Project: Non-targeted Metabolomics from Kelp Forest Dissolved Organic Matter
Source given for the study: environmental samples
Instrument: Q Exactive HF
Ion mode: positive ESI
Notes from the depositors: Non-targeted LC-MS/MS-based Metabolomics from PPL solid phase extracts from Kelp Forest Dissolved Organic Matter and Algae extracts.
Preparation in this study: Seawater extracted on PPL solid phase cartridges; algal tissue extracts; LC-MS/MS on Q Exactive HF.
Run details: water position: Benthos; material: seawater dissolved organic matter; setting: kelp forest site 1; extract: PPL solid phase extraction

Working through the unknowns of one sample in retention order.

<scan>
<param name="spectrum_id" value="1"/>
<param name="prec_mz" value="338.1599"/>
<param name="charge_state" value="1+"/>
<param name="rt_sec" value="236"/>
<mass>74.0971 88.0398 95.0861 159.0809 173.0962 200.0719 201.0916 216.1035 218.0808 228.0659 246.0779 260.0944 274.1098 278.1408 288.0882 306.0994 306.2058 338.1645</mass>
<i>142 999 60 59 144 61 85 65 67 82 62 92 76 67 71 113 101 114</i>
<annotation>"" "" "C7H11+" "C11H11O+" "C12H13O+" "" "C13H13O2+" "" "C12H12NO3+" "" "" "" "" "" "" "" "" "C17H24NO6+ (precursor)"</annotation>
</scan>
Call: Tentative composition C17H24NO6+. Another ion of the same compound would help confirm this.

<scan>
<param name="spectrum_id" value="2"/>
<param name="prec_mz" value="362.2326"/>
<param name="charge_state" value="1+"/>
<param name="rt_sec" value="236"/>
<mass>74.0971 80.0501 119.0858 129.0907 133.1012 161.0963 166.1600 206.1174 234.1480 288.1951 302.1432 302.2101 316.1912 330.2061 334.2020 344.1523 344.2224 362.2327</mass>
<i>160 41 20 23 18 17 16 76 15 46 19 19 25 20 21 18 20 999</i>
<annotation>"C4H12N+" "C5H6N+" "C9H11+" "C7H13O2+" "C10H13+" "C11H13O+" "C11H20N+" "C12H16NO2+" "" "" "" "" "C19H26NO3+ (C2H6O lost)" "C20H28NO3+ (CH4O lost)" "C19H28NO4+ (C2H4 lost)" "" "C21H30NO3+ (H2O lost)" "C21H32NO4+ (precursor)"</annotation>
</scan>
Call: Likely formula C21H31NO4 ([M+H]+, ion C21H32NO4+).
Candidates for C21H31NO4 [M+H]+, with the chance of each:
- Furethidine, CCOC(=O)C1(c2ccccc2)CCN(CCOCC2CCCO2)CC1: 0.28
- none of these: 0.72

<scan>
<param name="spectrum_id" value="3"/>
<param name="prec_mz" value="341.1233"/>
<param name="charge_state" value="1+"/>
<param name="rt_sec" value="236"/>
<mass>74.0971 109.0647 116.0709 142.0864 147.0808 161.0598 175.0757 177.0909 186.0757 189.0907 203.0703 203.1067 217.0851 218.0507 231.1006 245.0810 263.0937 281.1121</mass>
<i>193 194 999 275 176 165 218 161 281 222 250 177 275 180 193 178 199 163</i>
<annotation>"" "C7H9O+" "" "" "C10H11O+" "C10H9O2+" "C11H11O2+" "C11H13O2+" "" "C12H13O2+" "C12H11O3+" "C13H15O2+" "" "" "" "C14H13O4+ (C2H8O4 lost)" "" ""</annotation>
</scan>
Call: Tentative composition C16H21O8+.
